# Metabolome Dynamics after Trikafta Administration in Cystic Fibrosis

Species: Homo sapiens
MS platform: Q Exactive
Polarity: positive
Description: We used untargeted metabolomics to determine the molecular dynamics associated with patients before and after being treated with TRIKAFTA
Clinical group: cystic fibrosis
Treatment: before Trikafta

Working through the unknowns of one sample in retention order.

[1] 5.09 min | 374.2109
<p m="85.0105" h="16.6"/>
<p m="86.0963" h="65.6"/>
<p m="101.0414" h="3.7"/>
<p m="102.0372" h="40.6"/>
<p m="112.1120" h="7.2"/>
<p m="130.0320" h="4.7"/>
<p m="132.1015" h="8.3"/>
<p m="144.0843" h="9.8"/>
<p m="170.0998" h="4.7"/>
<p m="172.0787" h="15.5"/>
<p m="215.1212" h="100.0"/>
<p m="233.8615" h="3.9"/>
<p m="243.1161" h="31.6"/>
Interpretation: Small ions: 112.1120 C7H14N+, 86.0963 C5H12N+. Tentative formulas, best first: C17H32N3O4S+ (score 0.39, explains 96%). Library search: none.

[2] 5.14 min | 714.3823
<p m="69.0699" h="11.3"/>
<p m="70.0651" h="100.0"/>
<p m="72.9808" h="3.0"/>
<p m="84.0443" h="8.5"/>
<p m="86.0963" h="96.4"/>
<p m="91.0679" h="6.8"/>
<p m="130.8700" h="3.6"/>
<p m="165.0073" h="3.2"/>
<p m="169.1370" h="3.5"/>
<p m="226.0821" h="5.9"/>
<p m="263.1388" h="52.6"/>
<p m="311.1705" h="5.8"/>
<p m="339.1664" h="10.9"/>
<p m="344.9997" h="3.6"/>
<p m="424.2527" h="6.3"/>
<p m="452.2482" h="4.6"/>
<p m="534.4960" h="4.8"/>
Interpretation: Small ions: 86.0963 C5H12N+, 84.0443 C4H6NO+, 70.0651 C4H8N+, 69.0699 C5H9+. Formula: undetermined. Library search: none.

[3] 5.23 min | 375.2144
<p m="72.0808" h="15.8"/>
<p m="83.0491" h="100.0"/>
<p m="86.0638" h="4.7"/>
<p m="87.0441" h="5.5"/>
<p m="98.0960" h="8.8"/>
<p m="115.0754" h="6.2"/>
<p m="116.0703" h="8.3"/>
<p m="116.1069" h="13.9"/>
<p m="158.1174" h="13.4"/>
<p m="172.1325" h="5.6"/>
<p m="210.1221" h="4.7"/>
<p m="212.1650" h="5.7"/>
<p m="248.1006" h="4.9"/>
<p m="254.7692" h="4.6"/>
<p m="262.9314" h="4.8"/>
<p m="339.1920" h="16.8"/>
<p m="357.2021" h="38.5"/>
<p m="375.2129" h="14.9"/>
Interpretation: Losses from the precursor: 2 H2O to 339.1920. Tentative formulas, best first: C17H31N2O7+ (score 0.52, explains 87%). If right, neutral C17H30N2O7, [M+H]+. Assuming C17H31N2O7+: fragments: 357.2021 C17H29N2O6+, 339.1920 C17H27N2O5+, 212.1650 C12H22NO2+, 172.1325 C9H18NO2+, 158.1174 C8H16NO2+, 116.1069 C6H14NO+, 116.0703 C5H10NO2+, 115.0754 C6H11O2+, 98.0960 C6H12N+, 87.0441 C4H7O2+, 83.0491 C5H7O+, 72.0808 C4H10N+. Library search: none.

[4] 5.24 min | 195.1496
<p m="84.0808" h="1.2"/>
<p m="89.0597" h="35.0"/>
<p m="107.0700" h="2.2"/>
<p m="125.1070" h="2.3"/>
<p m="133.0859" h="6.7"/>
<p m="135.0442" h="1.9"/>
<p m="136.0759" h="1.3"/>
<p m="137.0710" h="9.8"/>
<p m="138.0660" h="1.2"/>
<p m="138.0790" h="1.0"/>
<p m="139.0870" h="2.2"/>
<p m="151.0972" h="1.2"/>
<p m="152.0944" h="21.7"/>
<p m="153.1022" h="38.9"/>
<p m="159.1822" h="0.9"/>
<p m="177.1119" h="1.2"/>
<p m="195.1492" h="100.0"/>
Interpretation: Best ion formula, uncertain: C11H19N2O+. This ion alone may not settle the call. (p = 0.70).
Peaks:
m/z 195.1492 C11H19N2O+ (precursor)
m/z 153.1022 C8H13N2O+ (loss of C3H6)
m/z 152.0944 C8H12N2O+•
m/z 139.0870 C7H11N2O+ (loss of C4H8)
m/z 137.0710 C7H9N2O+ (loss of C4H10)
m/z 125.1070 C7H13N2+ (loss of C4H6O)

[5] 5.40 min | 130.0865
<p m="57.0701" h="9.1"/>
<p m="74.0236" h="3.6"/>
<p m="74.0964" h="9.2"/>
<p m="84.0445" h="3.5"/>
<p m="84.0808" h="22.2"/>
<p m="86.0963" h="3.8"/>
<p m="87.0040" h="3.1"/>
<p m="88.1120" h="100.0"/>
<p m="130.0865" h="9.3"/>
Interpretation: C6H12NO2+; most likely C6H11NO2 as [M+H]+. No structure assigned.

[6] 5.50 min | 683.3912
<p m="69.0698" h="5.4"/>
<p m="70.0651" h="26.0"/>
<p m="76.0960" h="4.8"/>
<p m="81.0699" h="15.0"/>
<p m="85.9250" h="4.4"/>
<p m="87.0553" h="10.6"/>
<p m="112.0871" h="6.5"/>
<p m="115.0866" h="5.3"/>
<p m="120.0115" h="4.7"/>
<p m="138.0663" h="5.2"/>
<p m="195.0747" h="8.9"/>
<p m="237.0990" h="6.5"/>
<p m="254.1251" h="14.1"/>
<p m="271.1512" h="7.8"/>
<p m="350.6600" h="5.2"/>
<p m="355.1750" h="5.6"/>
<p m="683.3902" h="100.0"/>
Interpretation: Small ions: 115.0866 C5H11N2O+, 87.0553 C3H7N2O+, 81.0699 C6H9+, 70.0651 C4H8N+, 69.0698 C5H9+. Formula: undetermined. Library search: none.

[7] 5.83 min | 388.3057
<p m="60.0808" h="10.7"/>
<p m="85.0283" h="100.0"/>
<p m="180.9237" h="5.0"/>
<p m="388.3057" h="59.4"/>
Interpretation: A weak lead: CAR 14:0;O, C21H42NO5, [M]+. (p = 0.53).
Peaks:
m/z 388.3057 C21H42NO5+ (precursor)
m/z 85.0283 C4H5O2+
m/z 60.0808 C3H10N+

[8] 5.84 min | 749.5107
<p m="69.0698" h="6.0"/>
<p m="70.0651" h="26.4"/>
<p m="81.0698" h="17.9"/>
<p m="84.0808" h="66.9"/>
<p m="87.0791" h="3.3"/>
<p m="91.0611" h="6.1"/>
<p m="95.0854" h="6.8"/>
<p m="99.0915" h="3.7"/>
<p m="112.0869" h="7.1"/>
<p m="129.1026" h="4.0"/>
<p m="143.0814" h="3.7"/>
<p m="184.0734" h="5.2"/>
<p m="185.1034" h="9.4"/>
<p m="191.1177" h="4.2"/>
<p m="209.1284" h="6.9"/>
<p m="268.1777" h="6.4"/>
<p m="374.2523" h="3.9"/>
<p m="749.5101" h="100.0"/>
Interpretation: Small ions: 143.0814 C6H11N2O2+, 129.1026 C6H13N2O+, 99.0915 C5H11N2+, 95.0854 C7H11+, 84.0808 C5H10N+, 81.0698 C6H9+, 70.0651 C4H8N+, 69.0698 C5H9+. Formula: undetermined. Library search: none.

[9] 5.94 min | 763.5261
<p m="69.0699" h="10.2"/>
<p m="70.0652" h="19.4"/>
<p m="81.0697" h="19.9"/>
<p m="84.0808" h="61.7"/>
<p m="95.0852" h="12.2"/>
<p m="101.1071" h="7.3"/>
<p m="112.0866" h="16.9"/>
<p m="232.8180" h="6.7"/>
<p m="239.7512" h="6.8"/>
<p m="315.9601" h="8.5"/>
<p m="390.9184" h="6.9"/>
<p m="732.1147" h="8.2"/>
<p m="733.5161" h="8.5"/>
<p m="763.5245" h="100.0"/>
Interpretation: Losses from the precursor: CH2O to 733.5161. Small ions: 112.0866 C5H10N3+, 101.1071 C5H13N2+, 95.0852 C7H11+, 84.0808 C5H10N+, 81.0697 C6H9+, 70.0652 C4H8N+, 69.0699 C5H9+. Formula: undetermined. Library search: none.

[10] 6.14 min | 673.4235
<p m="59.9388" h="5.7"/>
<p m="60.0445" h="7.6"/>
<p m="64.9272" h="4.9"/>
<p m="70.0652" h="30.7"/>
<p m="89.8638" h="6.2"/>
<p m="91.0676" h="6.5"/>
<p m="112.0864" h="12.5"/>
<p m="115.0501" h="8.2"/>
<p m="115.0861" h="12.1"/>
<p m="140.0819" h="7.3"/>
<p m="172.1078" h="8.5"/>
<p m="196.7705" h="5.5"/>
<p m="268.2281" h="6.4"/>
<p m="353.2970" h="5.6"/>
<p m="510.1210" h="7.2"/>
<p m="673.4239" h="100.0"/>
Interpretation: Small ions: 172.1078 C7H14N3O2+, 115.0861 C5H11N2O+, 115.0501 C4H7N2O2+, 112.0864 C5H10N3+, 70.0652 C4H8N+, 60.0445 C2H6NO+. Formula: undetermined. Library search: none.

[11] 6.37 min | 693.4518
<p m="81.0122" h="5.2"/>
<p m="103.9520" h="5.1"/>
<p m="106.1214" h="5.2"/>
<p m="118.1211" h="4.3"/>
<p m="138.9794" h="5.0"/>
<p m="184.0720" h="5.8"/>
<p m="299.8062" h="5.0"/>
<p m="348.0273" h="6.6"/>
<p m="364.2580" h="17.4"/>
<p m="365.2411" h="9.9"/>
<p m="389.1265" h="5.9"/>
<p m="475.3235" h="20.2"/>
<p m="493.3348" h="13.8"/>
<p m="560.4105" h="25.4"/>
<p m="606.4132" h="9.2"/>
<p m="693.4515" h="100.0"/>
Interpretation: C33H62N6NaO8+; most likely C33H62N6O8 as [M+Na]+. No structure assigned. Likely class: Polypeptides. This ion alone may not settle the call. (p = 0.79).
Peaks:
m/z 693.4515 C33H62N6NaO8+ (precursor)
m/z 560.4105 C28H59NNaO8+
m/z 184.0720 C7H10N3O3+

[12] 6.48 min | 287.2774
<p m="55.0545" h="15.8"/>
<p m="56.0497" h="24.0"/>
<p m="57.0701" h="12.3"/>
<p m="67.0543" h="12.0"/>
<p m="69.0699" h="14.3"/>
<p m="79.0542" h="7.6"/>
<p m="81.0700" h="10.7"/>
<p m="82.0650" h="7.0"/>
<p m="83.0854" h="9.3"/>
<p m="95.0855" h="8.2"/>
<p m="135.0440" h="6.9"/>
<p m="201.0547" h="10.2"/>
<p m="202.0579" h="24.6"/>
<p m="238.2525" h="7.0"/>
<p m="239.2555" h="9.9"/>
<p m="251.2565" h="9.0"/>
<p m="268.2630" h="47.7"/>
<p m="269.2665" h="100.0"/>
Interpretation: C17H36NO2+; most likely C17H35NO2 as [M+H]+. No structure assigned. The selected precursor is its M+1 isotope peak. (p = 0.89)

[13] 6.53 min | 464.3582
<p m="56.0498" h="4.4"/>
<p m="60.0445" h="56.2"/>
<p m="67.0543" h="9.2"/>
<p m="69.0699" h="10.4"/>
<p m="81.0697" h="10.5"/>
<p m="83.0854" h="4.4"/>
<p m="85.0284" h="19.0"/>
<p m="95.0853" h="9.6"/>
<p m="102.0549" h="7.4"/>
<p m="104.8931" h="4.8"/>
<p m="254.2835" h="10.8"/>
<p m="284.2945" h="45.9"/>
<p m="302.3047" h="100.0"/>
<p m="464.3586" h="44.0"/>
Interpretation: A weak lead: HexSPB 18:0;O2, C24H49NO7, [M+H]+. (p = 0.57).
Peaks:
m/z 464.3586 C24H50NO7+ (precursor)
m/z 302.3047 C18H40NO2+
m/z 284.2945 C18H38NO+
m/z 254.2835 C17H36N+
m/z 102.0549 C4H8NO2+
m/z 95.0853 C7H11+
m/z 85.0284 C4H5O2+
m/z 83.0854 C6H11+
m/z 81.0697 C6H9+
m/z 69.0699 C5H9+
m/z 67.0543 C5H7+
m/z 60.0445 C2H6NO+
m/z 56.0498 C3H6N+

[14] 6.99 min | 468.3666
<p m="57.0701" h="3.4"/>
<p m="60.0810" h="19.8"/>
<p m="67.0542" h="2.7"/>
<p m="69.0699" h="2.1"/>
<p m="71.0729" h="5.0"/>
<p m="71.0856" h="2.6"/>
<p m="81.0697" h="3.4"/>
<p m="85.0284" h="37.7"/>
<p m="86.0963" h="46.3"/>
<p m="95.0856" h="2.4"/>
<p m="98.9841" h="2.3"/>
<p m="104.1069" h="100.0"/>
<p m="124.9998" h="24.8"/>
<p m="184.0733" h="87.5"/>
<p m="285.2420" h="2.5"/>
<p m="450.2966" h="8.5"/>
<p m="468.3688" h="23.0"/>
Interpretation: Small ions: 104.1069 C5H14NO+, 86.0963 C5H12N+, 85.0284 C4H5O2+, 60.0810 C3H10N+. Formula: undetermined. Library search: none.

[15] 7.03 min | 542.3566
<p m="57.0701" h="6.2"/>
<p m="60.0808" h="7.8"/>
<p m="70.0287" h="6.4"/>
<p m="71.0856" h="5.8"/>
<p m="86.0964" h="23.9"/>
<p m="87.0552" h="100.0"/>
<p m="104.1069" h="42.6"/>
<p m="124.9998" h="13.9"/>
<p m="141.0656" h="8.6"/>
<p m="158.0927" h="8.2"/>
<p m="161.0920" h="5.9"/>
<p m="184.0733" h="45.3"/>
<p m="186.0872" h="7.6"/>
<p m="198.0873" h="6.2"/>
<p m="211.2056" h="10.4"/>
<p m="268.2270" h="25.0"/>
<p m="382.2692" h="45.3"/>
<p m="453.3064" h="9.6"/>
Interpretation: Small ions: 161.0920 C6H13N2O3+, 141.0656 C6H9N2O2+, 104.1069 C5H14NO+, 87.0552 C3H7N2O+, 86.0964 C5H12N+, 71.0856 C5H11+, 70.0287 C3H4NO+, 60.0808 C3H10N+, 57.0701 C4H9+. Formula: undetermined. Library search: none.
